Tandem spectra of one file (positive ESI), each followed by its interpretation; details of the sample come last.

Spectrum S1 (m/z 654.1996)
# ++++ (above 70% of base peak)
207.064 [C11H11O4+]
# +++ (30-70%)
175.038 [C10H7O3+]
# ++ (10-30%)
124.038, 208.068
# + (below 10%)
91.052, 119.050 [C8H7O+], 147.043 [C9H7O2+], 163.036, 169.062, 171.112, 203.138, 302.207, 351.108 [C17H19O8+], 652.355
Identity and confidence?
Best ion formula, uncertain: C29H36NO16+. Retention time: 255 s.

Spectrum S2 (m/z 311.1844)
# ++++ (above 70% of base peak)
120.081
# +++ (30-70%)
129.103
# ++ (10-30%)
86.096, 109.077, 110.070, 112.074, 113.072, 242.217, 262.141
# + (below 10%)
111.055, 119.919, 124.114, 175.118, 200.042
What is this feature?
Fragments with one fitting formula: 113.072 C5H9N2O+, 109.077 C6H9N2+, 86.096 C5H12N+. Tentative formulas, best first: C13H23N6O3+ 0.41. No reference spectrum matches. Retention time: 252 s.

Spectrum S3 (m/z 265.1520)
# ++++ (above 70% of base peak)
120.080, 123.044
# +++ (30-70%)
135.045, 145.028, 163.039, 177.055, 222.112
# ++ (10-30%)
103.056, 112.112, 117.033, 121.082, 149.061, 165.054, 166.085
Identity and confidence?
Fragments with one fitting formula: 112.112 C7H14N+. Formula: undetermined. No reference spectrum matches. Retention time: 241 s.

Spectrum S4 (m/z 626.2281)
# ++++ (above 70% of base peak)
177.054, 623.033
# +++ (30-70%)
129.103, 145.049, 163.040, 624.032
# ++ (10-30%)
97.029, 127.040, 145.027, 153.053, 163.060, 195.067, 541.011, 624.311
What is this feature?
Fragments with one fitting formula: 97.029 C5H5O2+. Formula: undetermined. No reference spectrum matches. Retention time: 254 s.

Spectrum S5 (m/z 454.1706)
# ++++ (above 70% of base peak)
139.039 [C7H7O3+]
# +++ (30-70%)
149.060 [C9H9O2+], 275.091 [C15H15O5+]
# ++ (10-30%)
84.080, 120.079, 129.102, 136.076, 183.148, 185.165, 191.070 [C11H11O3+], 198.125, 254.110 [C20H14+•], 313.151, 358.173
Which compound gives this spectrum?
Best ion formula, uncertain: C21H28NO10+. Another ion of the same compound would help confirm this. Retention time: 259 s.

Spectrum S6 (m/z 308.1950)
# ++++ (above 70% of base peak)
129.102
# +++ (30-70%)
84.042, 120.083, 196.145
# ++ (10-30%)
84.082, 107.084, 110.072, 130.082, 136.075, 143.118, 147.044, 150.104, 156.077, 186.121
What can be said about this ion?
Fragments with one fitting formula: 143.118 C7H15N2O+, 84.082 C5H10N+. Possible markers: 84.082 (lysine or pipecolate immonium). Formula: undetermined. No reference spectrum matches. Retention time: 241 s.

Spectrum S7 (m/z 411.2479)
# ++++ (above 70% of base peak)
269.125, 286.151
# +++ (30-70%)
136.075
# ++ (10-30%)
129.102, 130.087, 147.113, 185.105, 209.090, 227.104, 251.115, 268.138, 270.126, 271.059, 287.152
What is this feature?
Fragments with one fitting formula: 130.087 C6H12NO2+. Formula: undetermined. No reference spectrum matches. Retention time: 243 s.

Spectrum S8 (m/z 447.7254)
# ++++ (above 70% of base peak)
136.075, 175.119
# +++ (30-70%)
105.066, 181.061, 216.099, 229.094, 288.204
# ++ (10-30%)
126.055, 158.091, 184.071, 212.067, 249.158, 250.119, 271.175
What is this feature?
Formula: undetermined. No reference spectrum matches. Retention time: 238 s.

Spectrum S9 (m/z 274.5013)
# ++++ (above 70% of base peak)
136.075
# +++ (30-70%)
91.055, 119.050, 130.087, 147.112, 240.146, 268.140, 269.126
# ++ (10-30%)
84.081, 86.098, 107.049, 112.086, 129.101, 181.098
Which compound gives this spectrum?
Formula: undetermined. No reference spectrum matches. Retention time: 243 s.

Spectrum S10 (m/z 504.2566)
# ++++ (above 70% of base peak)
120.080, 504.255 [precursor]
# ++ (10-30%)
116.070 [C5H10NO2+], 155.082 [C7H11N2O2+], 158.092 [C6H12N3O2+], 175.120, 190.097 [C10H12N3O+], 305.161 [C15H21N4O3+]
# + (below 10%)
115.085, 121.083, 130.050 [C5H8NO3+], 147.076 [C5H11N2O3+], 163.038 [C9H7O3+], 263.140 [C14H19N2O3+]
What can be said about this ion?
Likely formula C23H33N7O6 ([M+H]+, ion C23H34N7O6+). Retention time: 249 s.
Chance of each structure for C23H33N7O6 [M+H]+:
- CC(NC(=O)C1CCC(=O)N1)C(=O)NC(Cc1ccccc1)C(=O)NC(CCCNC(=N)N)C(=O)O (in silico) 0.22
- not listed 0.78

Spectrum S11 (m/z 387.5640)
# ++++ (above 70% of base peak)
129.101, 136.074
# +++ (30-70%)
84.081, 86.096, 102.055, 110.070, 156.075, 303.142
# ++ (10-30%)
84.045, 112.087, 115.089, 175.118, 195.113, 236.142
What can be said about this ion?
Fragments with one fitting formula: 102.055 C4H8NO2+, 86.096 C5H12N+, 84.081 C5H10N+, 84.045 C4H6NO+. Possible markers: 86.096 (leucine or isoleucine immonium), 84.081 (lysine or pipecolate immonium), 84.045 (glutamate or glutamine fragment). Formula: undetermined. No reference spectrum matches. Retention time: 256 s.

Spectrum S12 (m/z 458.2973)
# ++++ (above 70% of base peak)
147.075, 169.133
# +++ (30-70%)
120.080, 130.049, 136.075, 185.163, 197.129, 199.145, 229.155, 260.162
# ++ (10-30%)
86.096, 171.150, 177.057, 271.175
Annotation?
Fragments with one fitting formula: 171.150 C9H19N2O+, 147.075 C5H11N2O3+, 86.096 C5H12N+. Formula: undetermined. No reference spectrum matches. Retention time: 242 s.

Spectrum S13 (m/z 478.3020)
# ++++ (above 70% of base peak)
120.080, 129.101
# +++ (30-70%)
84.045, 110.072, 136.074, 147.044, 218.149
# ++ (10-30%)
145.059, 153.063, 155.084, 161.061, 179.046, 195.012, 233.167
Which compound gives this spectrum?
Fragments with one fitting formula: 84.045 C4H6NO+. Possible markers: 84.045 (glutamate or glutamine fragment). Formula: undetermined. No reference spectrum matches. Retention time: 237 s.

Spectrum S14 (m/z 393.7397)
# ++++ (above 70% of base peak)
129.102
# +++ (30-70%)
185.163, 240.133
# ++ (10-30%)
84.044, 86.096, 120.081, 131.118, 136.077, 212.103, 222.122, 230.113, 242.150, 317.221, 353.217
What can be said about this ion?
Fragments with one fitting formula: 86.096 C5H12N+, 84.044 C4H6NO+. Formula: undetermined. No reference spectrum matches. Retention time: 252 s.

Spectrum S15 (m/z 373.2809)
# ++++ (above 70% of base peak)
129.102
# +++ (30-70%)
84.081 [C5H10N+], 197.165 [C11H21N2O+]
# ++ (10-30%)
152.144 [C10H18N+], 224.176 [C12H22N3O+], 225.162, 242.186 [C12H24N3O2+], 373.281 [precursor]
# + (below 10%)
86.096 [C5H12N+], 130.105, 181.169 [C11H21N2+], 214.191 [C11H24N3O+], 245.184 [C12H25N2O3+], 260.197 [C12H26N3O3+]
Best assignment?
[M+H]+ of C18H36N4O4; a weak lead is Leu-Lys-Leu, CC(C)CC(N)C(=O)NC(CCCCN)C(=O)NC(CC(C)C)C(=O)O or something close to it. Class: Polypeptides. Retention time: 238 s.

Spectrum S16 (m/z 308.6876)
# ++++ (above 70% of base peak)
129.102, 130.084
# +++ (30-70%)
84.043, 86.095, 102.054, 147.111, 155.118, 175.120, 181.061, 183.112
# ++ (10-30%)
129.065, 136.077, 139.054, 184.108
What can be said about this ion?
Fragments with one fitting formula: 102.054 C4H8NO2+. Formula: undetermined. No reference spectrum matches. Retention time: 244 s.

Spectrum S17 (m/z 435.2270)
# ++++ (above 70% of base peak)
127.086 [C6H11N2O+], 175.089 [C7H15N2OS+]
# +++ (30-70%)
86.098, 203.084
# ++ (10-30%)
84.080 [C5H10N+], 104.053 [C4H10NS+], 110.069, 120.079, 129.102, 136.075 [C8H10NO+], 151.042, 217.136 [C10H21N2OS+], 253.091, 271.062
Identity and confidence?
Likely formula C18H34N4O6S ([M+H]+, ion C18H35N4O6S+). This scan alone may not settle the call. Retention time: 243 s.

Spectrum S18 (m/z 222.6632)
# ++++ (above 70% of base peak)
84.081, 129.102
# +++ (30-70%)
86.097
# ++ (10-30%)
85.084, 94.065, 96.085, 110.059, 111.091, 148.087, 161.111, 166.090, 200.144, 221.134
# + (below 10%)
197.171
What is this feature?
Formula: undetermined. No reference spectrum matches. Retention time: 250 s.

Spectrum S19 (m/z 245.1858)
# ++++ (above 70% of base peak)
86.096 [C5H12N+]
# ++ (10-30%)
84.080 [C5H10N+], 87.101, 93.047, 103.056, 132.100, 145.030, 217.131
# + (below 10%)
91.056, 114.962, 118.059, 119.053, 139.089, 172.106
Which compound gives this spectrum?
[M+H]+ of C12H24N2O3; a weak lead is H-Leu-Ile-OH, CCC(C)C(NC(=O)C(N)CC(C)C)C(=O)O or something close to it. Class: Carboxylic acids and derivatives. Retention time: 256 s.
Chance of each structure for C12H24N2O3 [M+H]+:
- Leucylleucine, CC(C)CC(N)C(=O)NC(CC(C)C)C(=O)O 0.10
- H-Leu-Ile-OH, CCC(C)C(NC(=O)C(N)CC(C)C)C(=O)O 0.07
- not listed 0.83

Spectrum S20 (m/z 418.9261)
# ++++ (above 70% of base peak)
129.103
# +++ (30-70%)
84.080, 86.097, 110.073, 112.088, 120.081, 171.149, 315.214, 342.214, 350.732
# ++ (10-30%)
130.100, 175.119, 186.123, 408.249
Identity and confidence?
Fragments with one fitting formula: 86.097 C5H12N+, 84.080 C5H10N+. Possible markers: 86.097 (leucine or isoleucine immonium), 84.080 (lysine or pipecolate immonium). Formula: undetermined. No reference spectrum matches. Retention time: 244 s.

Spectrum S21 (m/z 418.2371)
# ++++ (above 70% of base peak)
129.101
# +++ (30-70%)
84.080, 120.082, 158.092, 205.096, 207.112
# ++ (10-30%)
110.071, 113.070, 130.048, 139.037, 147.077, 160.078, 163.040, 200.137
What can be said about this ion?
Fragments with one fitting formula: 84.080 C5H10N+. Possible markers: 84.080 (lysine or pipecolate immonium). Formula: undetermined. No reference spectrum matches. Retention time: 253 s.

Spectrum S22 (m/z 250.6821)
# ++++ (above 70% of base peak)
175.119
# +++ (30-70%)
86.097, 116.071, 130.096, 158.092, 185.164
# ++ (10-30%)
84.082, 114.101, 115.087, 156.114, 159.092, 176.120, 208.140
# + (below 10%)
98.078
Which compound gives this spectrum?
Formula: undetermined. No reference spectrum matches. Retention time: 244 s.

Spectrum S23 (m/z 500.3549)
# ++++ (above 70% of base peak)
500.355 [precursor]
# +++ (30-70%)
86.096 [C5H12N+], 147.044 [C9H7O2+], 175.119 [C6H15N4O2+], 185.166 [C10H21N2O+], 213.158, 271.174
# ++ (10-30%)
110.073, 116.072, 120.084, 129.100, 136.075 [C8H10NO+], 156.113 [C7H14N3O+], 288.203 [C12H26N5O3+]
Identity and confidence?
Best ion formula, uncertain: C23H46N7O5+. Retention time: 245 s.

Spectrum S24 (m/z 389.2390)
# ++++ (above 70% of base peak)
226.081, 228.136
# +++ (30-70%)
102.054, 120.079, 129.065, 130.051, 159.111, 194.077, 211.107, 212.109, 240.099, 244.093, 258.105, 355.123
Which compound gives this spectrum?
Fragments with one fitting formula: 102.054 C4H8NO2+. Formula: undetermined. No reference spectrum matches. Retention time: 246 s.

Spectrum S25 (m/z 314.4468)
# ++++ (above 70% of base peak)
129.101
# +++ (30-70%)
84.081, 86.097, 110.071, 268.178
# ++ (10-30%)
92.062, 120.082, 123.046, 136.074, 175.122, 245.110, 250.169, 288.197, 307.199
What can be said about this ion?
Fragments with one fitting formula: 86.097 C5H12N+, 84.081 C5H10N+. Possible markers: 86.097 (leucine or isoleucine immonium), 84.081 (lysine or pipecolate immonium). Formula: undetermined. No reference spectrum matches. Retention time: 245 s.

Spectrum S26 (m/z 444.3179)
# ++++ (above 70% of base peak)
129.101, 163.039 [C9H7O3+]
# +++ (30-70%)
295.063
# ++ (10-30%)
120.081, 130.104, 131.080, 164.044, 173.127, 175.117, 200.140 [C9H18N3O2+], 270.180 [C13H24N3O3+], 294.061, 311.089, 313.221 [C15H29N4O3+]
Best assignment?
Likely formula C21H41N5O5 ([M+H]+, ion C21H42N5O5+). This scan alone may not settle the call. Retention time: 251 s.

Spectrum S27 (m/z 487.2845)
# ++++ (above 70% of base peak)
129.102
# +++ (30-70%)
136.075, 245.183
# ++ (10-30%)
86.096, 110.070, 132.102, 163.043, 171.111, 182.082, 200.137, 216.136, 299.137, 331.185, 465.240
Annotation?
Fragments with one fitting formula: 86.096 C5H12N+. Possible markers: 86.096 (leucine or isoleucine immonium). Formula: undetermined. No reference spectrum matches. Retention time: 256 s.

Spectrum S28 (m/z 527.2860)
# ++++ (above 70% of base peak)
220.097 [C12H14NO3+]
# +++ (30-70%)
163.039 [C9H7O3+], 291.170 [C16H23N2O3+]
# ++ (10-30%)
221.101, 292.173, 527.287 [precursor]
# + (below 10%)
112.111 [C7H14N+], 129.138 [C7H17N2+], 164.043, 509.273
Best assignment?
[M+H]+ of C28H38N4O6; best candidate, uncertain: O=C(C=Cc1ccc(O)c(O)c1)NCCCNCCCCNCCCNC(=O)C=Cc1ccc(O)c(O)c1. Class: Cinnamic acids and derivatives. Retention time: 247 s.
Chance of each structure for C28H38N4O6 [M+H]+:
- O=C(C=Cc1ccc(O)c(O)c1)NCCCNCCCCNCCCNC(=O)C=Cc1ccc(O)c(O)c1 0.64
- NCCCNCCCCN(CCCNC(=O)C=Cc1ccc(O)c(O)c1)C(=O)C=Cc1ccc(O)c(O)c1 0.04
- NCCCN(CCCCN(CCCN)C(=O)C=Cc1ccc(O)c(O)c1)C(=O)C=Cc1ccc(O)c(O)c1 0.04
- not listed 0.28

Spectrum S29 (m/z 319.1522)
# ++++ (above 70% of base peak)
159.113 [C7H15N2O2+], 277.129 [C13H17N4O3+ (loss of CH2N2)]
# +++ (30-70%)
231.076 [C12H11N2O3+ (loss of C2H8N4)], 259.119 [C13H15N4O2+ (loss of CH4N2O)], 284.112 [C14H14N5O2+ (loss of H2O + NH3)], 302.123 [C14H16N5O3+ (loss of NH3)]
# ++ (10-30%)
110.071 [C5H8N3+], 111.056 [C5H7N2O+], 114.089, 120.080, 129.100, 132.044 [C8H6NO+], 150.055 [C8H8NO2+], 233.140 [C12H17N4O+ (loss of C2H2N2O2)]
What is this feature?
Best ion formula, uncertain: C14H19N6O3+. Retention time: 246 s.

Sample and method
Organism or sample type: Solanum tuberosum
Acquired on: maXis Impact
Treatment: Steamed
Flesh color: Red
Method: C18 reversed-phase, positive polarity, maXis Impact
Material: potato tuber
Strain: All Red
Dataset: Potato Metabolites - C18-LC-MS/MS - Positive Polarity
